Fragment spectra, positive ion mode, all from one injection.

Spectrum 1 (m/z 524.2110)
strong (>30%): 524.2119 [precursor]
medium (5-30%): 378.1418 396.1542 479.1887 [C23H28N4NaO6+ (CH3NO lost)] 507.1857 [C24H28N4NaO7+ (NH3 lost)]
weak (<5%): 151.0482 [C5H8N2NaO2+] 213.1250 253.0962 266.1118 281.0861 [C9H14N4NaO5+] 295.1089 299.1013 334.1573 350.1459 440.2234 480.2196 506.2397 522.5566
[M+Na]+ of C24H31N5O7; a weak lead is NC(=O)CCC(NC(=O)C1CCCN1C(=O)C(Cc1ccccc1)NC(=O)C1CCC(=O)N1)C(=O)O or something close to it. Class: Polypeptides. Another ion of the same compound would help confirm this. (p = 0.66). tR 584 s.

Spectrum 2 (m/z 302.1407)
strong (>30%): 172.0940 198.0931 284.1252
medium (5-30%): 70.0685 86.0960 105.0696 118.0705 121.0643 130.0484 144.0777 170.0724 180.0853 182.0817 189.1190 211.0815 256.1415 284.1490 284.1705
Small ions: 105.0696 C8H9+, 86.0960 C5H12N+. Often a marker: 86.0960 (leucine or isoleucine immonium); isomers are possible. Formula: undetermined. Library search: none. tR 590 s.

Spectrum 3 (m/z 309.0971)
strong (>30%): 117.0340 [C8H5O+ (C7H12O6 lost)] 145.0280 [C9H5O2+ (C6H12O5 lost)] 177.0546 [C10H9O3+ (C5H8O4 lost)]
medium (5-30%): 89.0390 [C7H5+] 115.0547 [C9H7+ (C6H10O7 lost)] 134.0360 [C8H6O2+•] 149.0613 175.0799 292.1584
weak (<5%): 150.0613
Ion C15H17O7+, likely [M+H]+ of C15H16O7; structure open. Class: Cinnamic acids and derivatives. (p = 0.84). tR 583 s.

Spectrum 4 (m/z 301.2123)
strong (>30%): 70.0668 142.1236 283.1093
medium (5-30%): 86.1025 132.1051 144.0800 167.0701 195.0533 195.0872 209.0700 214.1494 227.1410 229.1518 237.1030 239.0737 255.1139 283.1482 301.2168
Ion C15H29N2O4+, likely [M+H]+ of C15H28N2O4; structure open. Some main peaks are unassigned, so the spectrum may be mixed. tR 586 s.

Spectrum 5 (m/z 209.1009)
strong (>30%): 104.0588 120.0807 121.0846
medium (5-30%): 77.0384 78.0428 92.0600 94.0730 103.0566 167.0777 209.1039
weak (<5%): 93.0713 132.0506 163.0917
Ion formula probably C11H14NO3+. The selected precursor is its M+1 isotope peak. tR 594 s.

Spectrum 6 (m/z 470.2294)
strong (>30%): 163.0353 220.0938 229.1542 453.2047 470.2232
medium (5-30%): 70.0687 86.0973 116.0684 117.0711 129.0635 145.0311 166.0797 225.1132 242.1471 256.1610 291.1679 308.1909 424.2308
Mass differences fit NH3 to 453.2047. Small ions: 117.0711 C9H9+, 86.0973 C5H12N+. Often a marker: 86.0973 (leucine or isoleucine immonium); isomers are possible. Ranked ion formulas (unconfirmed): C20H37N3NaO6S+ (85% of fragment height). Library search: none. tR 583 s.

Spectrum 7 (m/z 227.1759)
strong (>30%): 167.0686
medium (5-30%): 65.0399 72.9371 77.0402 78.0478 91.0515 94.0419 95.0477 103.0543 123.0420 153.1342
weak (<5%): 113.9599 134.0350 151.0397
Small ions: 65.0399 C5H5+. Formula: undetermined. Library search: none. tR 593 s.

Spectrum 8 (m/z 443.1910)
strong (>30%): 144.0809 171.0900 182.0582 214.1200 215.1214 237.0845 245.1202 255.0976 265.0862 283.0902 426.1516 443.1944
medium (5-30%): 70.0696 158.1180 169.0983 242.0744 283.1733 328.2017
Small ions: 144.0809 C10H10N+. Formula: undetermined. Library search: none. tR 587 s.

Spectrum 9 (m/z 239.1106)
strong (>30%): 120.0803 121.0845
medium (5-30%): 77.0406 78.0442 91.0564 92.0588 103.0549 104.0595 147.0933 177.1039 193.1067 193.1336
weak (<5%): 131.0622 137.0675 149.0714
The ion is C12H16NO4+. The selected precursor is its M+1 isotope peak. tR 590 s.

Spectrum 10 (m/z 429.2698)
strong (>30%): 226.1045 [C6H16N3O6+]
medium (5-30%): 70.0689 173.1264 201.1232 [C9H17N2O3+] 229.1553 [C11H21N2O3+] 249.1237
weak (<5%): 86.0974 [C5H12N+] 393.2648
Ion formula probably C20H37N4O6+. This spectrum alone may not be enough to confirm it. (p = 0.64). tR 586 s.

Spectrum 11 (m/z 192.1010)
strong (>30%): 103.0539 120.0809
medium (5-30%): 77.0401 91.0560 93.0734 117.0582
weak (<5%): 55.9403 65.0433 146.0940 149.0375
Ranked ion formulas (unconfirmed): C11H14NO2+ (41% of fragment height). If right, neutral C11H13NO2, [M+H]+. Assuming C11H14NO2+: assigned ions: 120.0809 C8H10N+, 103.0539 C8H7+. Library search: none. tR 589 s.

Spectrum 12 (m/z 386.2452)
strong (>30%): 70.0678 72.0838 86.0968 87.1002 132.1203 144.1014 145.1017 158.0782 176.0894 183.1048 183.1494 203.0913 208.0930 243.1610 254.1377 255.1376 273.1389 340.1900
Ion C18H33N4O5+, likely [M+H]+ of C18H32N4O5; structure open. The selected precursor is its M+1 isotope peak. (p = 0.74). tR 591 s.

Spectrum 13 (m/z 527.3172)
strong (>30%): 86.0977 [C5H12N+] 143.1187 [C7H15N2O+] 216.1485 226.1206 227.1038 242.1438 [C15H18N2O+•] 242.1550 [C16H20NO+] 284.1886 [C16H22N5+] 412.2569 [C19H34N5O5+ (C5H9NO2 lost)]
medium (5-30%): 70.0674 116.0651 227.0877 244.1200 256.1981 301.1676 324.1440 [C16H22NO6+] 509.2258 527.3167 [precursor]
Ion C24H43N6O7+, likely [M+H]+ of C24H42N6O7; structure open. Class: Carboxylic acids and derivatives. This scan alone may not settle the call. (p = 0.91). tR 586 s.

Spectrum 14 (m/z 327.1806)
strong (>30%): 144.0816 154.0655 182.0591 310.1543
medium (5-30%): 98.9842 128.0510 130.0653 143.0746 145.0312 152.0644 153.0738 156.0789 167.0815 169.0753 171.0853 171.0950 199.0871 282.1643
Mass differences fit NH3 to 310.1543. Small ions: 144.0816 C10H10N+, 130.0653 C9H8N+, 128.0510 C9H6N+. Often a marker: 130.0653 (indole methylene); isomers are possible. Ranked ion formulas (unconfirmed): C14H29N2NaO3P+ (79% of fragment height). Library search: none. tR 589 s.

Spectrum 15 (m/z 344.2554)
strong (>30%): 86.0971 [C5H12N+] 199.1800 [C11H23N2O+ (C6H11NO3 lost)]
medium (5-30%): 69.0713 227.1758 [C12H23N2O2+ (C5H11NO2 lost)] 231.1720 [C11H23N2O3+ (C6H11NO lost)]
[M+H]+ of C17H33N3O4; a weak lead is Leu-Ile-Val, CCC(C)C(NC(=O)C(N)CC(C)C)C(=O)NC(C(=O)O)C(C)C or something close to it. (p = 0.52). tR 592 s.
Possible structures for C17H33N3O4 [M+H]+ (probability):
- 0.18 Ile-Ile-Val, CCC(C)C(N)C(=O)NC(C(=O)NC(C(=O)O)C(C)C)C(C)CC
- 0.07 Leu-Ile-Val, CCC(C)C(NC(=O)C(N)CC(C)C)C(=O)NC(C(=O)O)C(C)C
- 0.07 Ile-Leu-Val, CCC(C)C(N)C(=O)NC(CC(C)C)C(=O)NC(C(=O)O)C(C)C
- 0.05 Leu-Leu-Val, CC(C)CC(N)C(=O)NC(CC(C)C)C(=O)NC(C(=O)O)C(C)C
- 0.63 none of these

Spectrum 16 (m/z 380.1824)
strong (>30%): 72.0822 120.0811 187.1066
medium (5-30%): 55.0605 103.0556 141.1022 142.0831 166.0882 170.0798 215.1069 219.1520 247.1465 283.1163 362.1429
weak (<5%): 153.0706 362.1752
The ion is C18H26N3O6+. This scan alone may not settle the call. tR 591 s.

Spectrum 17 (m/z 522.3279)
strong (>30%): 213.1251 [C10H17N2O3+] 486.2253
medium (5-30%): 70.0677 86.0963 [C5H12N+] 120.0831 169.1310 192.1008 197.1279 306.1461 [C15H20N3O4+] 310.2124 [C16H28N3O3+] 312.1913 [C15H26N3O4+] 325.1488 326.2096 [C16H28N3O4+ (C10H16N2O2 lost)] 343.1668 407.2577 438.2066 468.2240 504.2305
Ion formula probably C26H44N5O6+. (p = 0.59). tR 589 s.
Possible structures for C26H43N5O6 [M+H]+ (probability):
- 0.20 CC(C)CC(N)C(=O)N1CCCC1C(=O)NC(C(=O)N1CCCC1C(=O)N1CCCC1C(=O)O)C(C)C
- 0.80 none of these

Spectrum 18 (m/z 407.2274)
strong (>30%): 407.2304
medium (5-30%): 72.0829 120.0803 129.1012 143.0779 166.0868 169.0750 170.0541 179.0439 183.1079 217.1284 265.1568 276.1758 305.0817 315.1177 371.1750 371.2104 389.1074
The ion is C18H32N4NaO5+. Another ion of the same compound would help confirm this. tR 592 s.

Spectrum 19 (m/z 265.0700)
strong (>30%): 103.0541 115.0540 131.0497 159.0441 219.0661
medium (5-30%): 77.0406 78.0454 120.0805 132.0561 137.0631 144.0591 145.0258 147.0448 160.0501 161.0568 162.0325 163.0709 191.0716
Mass differences fit CH2O2 to 219.0661, C2H2O3 to 191.0716. Small ions: 115.0540 C9H7+, 103.0541 C8H7+. Formula: undetermined. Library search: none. tR 588 s.

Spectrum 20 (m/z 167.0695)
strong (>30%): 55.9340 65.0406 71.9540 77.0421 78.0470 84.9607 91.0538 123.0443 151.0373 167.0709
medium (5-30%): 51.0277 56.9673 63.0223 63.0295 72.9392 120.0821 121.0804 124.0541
Formula: undetermined. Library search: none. tR 589 s.

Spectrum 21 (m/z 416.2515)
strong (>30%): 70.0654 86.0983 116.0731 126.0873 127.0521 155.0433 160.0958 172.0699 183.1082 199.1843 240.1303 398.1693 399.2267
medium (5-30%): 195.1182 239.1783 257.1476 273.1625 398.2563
Ion formula probably C18H34N5O6+. tR 592 s.

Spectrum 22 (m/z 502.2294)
strong (>30%): 70.0673 147.0772 [C5H11N2O3+] 244.1295 [C10H18N3O4+]
medium (5-30%): 120.0816 [C8H10N+] 130.0503 [C5H8NO3+] 227.1036 [C10H15N2O4+] 231.1140 [C13H15N2O2+] 356.1620 [C19H22N3O4+ (C5H10N2O3 lost)] 502.2310 [precursor]
weak (<5%): 84.0461 186.0921 [C12H12NO+] 226.1189 [C10H16N3O3+]
[M+H]+ of C24H31N5O7; probably NC(=O)CCC(NC(=O)C1CCCN1C(=O)C(Cc1ccccc1)NC(=O)C1CCC(=O)N1)C(=O)O or a near isomer. (p = 0.72). tR 584 s.
Possible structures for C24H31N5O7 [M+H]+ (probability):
- 0.72 NC(=O)CCC(NC(=O)C1CCCN1C(=O)C(Cc1ccccc1)NC(=O)C1CCC(=O)N1)C(=O)O
- 0.28 none of these

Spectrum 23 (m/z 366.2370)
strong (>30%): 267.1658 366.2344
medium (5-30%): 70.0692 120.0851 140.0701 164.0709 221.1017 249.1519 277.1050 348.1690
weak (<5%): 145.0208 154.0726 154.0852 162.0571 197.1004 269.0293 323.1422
The ion is C17H33N3NaO4+. This scan alone may not settle the call. tR 592 s.

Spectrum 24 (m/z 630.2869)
strong (>30%): 263.1397 [C14H19N2O3+] 368.1545 [C10H22N7O8+]
medium (5-30%): 70.0670 129.0671 [C5H9N2O2+] 166.0829 181.0945 [C4H13N4O4+] 240.0950 [C5H14N5O6+] 257.1257 373.1940 374.1696 403.1565 465.2147 613.2635 [C29H37N6O9+ (NH3 lost)]
Ion C29H40N7O9+, likely [M+H]+ of C29H39N7O9; structure open. This scan alone may not settle the call. (p = 0.76). tR 593 s.
Possible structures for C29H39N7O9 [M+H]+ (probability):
- 0.15 NC(=O)CCC(NC(=O)C1CCC(=O)N1)C(=O)NC(CCC(N)=O)C(=O)NC(Cc1ccccc1)C(=O)N1CCCC1C(=O)O (in silico)
- 0.85 none of these

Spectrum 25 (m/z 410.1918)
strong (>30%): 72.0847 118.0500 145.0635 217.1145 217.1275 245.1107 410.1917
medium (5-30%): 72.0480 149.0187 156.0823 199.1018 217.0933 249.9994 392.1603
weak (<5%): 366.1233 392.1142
The ion is C19H28N3O7+. This scan alone may not settle the call. tR 587 s.

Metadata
Source given for the study: vinegar
MS platform: Agilent 5977B,  TripleTOF5600
This injection: material: commercial vinegar
Study: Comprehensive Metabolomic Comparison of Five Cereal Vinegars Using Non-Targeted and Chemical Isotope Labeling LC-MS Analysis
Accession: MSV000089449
